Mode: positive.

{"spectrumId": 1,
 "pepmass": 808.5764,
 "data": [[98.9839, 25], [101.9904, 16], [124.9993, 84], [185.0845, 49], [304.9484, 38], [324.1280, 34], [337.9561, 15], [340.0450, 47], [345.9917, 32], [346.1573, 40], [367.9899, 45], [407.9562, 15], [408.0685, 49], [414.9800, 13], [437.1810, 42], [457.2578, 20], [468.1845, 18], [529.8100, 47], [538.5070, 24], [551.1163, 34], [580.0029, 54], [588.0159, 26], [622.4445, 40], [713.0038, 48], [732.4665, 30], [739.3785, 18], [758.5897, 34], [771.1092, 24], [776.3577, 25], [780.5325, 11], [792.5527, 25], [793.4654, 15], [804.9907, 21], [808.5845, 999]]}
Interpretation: Ion formula probably C44H84NNaO8P+. This ion alone may not settle the call. It comes off at 514 s.

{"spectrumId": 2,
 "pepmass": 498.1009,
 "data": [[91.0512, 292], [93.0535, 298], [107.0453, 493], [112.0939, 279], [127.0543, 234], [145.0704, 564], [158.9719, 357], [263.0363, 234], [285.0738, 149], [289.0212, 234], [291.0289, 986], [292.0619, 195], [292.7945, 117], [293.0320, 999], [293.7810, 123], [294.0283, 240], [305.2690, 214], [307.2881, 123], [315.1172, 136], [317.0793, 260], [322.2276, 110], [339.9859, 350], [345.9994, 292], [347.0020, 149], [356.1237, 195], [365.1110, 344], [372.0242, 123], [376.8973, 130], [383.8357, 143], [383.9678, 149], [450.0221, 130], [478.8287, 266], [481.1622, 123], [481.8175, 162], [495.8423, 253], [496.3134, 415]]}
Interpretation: Low-mass fragments fit 127.0543 C10H7+, 93.0535 C3H9O3+. It comes off at 428 s.

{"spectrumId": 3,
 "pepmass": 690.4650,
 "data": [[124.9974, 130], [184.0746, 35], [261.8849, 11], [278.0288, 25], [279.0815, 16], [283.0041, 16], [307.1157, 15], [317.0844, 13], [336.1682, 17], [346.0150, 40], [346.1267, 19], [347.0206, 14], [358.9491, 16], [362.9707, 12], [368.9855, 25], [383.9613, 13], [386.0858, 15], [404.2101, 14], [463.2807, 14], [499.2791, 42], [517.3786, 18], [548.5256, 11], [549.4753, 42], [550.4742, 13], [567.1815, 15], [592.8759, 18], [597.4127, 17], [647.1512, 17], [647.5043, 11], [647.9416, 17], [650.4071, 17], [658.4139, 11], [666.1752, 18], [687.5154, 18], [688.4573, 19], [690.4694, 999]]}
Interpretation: Ion formula probably C36H69NO9P+. It comes off at 529 s.

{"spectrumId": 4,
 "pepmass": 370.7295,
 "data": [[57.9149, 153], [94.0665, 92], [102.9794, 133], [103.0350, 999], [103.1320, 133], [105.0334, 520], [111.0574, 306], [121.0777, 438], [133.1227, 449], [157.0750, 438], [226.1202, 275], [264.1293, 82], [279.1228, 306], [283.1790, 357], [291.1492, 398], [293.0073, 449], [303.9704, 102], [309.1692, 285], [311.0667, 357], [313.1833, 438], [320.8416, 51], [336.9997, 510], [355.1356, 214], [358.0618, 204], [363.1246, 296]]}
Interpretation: Low-mass fragments fit 157.0750 C10H9N2+, 133.1227 C7H17O2+. It comes off at 392 s.

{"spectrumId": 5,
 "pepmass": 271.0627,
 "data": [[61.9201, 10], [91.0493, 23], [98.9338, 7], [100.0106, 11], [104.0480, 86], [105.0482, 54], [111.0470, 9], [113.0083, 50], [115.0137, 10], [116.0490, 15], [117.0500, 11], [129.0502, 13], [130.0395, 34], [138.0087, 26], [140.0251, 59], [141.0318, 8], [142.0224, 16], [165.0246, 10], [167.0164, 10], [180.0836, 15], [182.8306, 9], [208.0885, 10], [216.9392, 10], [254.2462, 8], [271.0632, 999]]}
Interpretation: [M+H]+ of C15H11ClN2O; a weak lead is Nordiazepam, OC1=Nc2ccc(Cl)cc2C(c2ccccc2)=NC1 or something close to it. It comes off at 470 s.

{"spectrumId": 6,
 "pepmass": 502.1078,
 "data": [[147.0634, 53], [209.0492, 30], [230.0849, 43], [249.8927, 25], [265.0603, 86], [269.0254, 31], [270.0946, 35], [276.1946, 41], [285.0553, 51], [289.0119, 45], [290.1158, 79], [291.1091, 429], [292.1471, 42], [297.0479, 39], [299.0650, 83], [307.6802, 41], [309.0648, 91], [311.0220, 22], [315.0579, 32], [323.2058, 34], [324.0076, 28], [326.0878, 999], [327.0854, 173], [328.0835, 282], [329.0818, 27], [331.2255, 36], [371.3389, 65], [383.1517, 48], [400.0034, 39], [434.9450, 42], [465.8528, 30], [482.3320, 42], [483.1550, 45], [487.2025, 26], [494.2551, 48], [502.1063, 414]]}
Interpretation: Formula candidates: C25H21NNaO9+, score 0.08. It comes off at 409 s.

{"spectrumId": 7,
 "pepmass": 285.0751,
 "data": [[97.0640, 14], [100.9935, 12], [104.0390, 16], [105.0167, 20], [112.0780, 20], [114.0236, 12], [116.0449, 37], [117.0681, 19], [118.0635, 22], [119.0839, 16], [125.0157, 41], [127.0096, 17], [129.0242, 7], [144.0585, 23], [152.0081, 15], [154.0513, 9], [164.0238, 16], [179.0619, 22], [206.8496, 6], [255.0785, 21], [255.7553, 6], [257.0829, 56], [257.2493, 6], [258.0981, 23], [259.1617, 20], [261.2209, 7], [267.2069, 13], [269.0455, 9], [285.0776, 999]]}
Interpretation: Precursor loses C2H8NO4P to 144.0585. Low-mass fragments fit 105.0167 C3H5O4+. It comes off at 500 s.

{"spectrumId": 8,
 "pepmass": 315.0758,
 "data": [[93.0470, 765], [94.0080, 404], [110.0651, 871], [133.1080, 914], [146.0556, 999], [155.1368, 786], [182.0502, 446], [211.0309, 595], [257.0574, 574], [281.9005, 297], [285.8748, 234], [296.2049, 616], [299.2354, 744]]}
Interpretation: Ion formula probably C10H16N2NaO8+. This ion alone may not settle the call. It comes off at 371 s.

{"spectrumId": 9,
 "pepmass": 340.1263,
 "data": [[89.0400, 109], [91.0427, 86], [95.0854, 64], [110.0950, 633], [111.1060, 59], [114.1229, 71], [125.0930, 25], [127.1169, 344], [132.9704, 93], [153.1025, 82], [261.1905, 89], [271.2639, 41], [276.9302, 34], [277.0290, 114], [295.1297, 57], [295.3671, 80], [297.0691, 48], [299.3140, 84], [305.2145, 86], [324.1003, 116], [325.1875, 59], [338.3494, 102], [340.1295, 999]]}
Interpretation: Low-mass fragments fit 153.1025 C8H13N2O+, 95.0854 C7H11+. It comes off at 441 s.

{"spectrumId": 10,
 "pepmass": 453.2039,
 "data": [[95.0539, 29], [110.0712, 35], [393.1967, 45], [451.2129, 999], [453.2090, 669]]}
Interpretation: Ion formula probably C18H38KO10+. This ion alone may not settle the call. Much of the strong signal is not assigned to this ion. It comes off at 353 s.

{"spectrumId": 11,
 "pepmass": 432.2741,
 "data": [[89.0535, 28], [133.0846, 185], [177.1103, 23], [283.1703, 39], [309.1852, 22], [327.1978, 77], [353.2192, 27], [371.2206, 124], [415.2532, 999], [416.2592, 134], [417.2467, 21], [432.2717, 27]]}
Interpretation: [M+NH4]+ of C18H38O10, probably Nonaethylene glycol, OCCOCCOCCOCCOCCOCCOCCOCCOCCO. Class: Organooxygen compounds. Confidence 0.84. It comes off at 346 s.
Fragment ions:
- m/z 133.0846 C6H13O3+ (piece *CCOCCOCCO)
- m/z 327.1978 C14H31O8+ (piece *OCCOCCOCCOCCOCCOCCOCCO)
- m/z 415.2532 C18H39O10+
Ranked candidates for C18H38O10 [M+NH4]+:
- 0.84 Nonaethylene glycol, OCCOCCOCCOCCOCCOCCOCCOCCOCCO
- 0.16 none of these

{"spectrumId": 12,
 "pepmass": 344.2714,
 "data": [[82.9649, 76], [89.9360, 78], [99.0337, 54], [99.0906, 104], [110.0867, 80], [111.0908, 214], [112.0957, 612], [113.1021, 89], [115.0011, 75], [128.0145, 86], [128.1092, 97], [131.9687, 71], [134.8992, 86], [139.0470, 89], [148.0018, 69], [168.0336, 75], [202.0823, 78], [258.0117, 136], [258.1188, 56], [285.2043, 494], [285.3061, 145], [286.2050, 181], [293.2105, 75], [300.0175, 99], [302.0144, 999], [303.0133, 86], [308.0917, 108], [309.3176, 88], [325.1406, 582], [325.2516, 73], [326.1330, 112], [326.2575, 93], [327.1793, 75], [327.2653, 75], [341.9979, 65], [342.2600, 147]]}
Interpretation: Low-mass fragments fit 115.0011 C4H3O4+, 111.0908 C6H11N2+, 99.0906 C5H11N2+. It comes off at 508 s.

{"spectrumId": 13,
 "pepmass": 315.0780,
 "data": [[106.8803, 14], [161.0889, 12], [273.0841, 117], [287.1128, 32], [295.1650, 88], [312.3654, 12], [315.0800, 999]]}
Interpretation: Ion formula C10H16N2NaO8+; adduct and structure open. This ion alone may not settle the call. It comes off at 499 s.

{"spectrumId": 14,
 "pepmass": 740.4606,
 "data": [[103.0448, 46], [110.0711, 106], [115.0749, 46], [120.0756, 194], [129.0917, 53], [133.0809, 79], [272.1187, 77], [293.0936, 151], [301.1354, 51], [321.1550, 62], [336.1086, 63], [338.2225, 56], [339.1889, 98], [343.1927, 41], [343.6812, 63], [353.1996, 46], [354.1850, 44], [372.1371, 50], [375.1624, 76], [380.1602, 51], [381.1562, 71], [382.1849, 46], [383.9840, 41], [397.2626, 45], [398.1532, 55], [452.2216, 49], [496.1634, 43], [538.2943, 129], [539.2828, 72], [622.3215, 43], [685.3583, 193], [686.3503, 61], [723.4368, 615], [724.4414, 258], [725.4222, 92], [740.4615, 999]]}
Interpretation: Precursor loses NH3 to 723.4368. Formula candidates: C38H66N3O11+, score 0.27. It comes off at 395 s.

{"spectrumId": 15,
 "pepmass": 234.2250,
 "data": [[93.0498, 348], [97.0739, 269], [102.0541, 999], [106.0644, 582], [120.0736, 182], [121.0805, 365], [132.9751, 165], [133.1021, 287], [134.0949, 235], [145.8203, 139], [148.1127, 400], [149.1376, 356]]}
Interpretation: Unknown. It comes off at 466 s.

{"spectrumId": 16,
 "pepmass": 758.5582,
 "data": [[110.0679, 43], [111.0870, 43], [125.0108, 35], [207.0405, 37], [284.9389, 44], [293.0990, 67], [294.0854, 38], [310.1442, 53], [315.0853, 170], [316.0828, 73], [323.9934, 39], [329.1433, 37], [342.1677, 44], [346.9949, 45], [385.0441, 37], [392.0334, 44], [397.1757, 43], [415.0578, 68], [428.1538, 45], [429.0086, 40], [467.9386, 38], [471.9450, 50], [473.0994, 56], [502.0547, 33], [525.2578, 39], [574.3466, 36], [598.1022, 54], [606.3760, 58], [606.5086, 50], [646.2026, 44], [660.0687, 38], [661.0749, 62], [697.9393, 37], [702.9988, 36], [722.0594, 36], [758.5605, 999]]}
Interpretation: Ion formula probably C42H81NO8P+. This scan alone may not settle the call. It comes off at 431 s.

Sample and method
Sample origin: Homo sapiens
MS platform: micrOTOF-Q II
Study design: Metabolomics and lipidomics of cells infected with SARS-CoV-2 to find biomarkers of the inflammatory condition.
Method: HPLC-MS, micrOTOF-Q II
Study: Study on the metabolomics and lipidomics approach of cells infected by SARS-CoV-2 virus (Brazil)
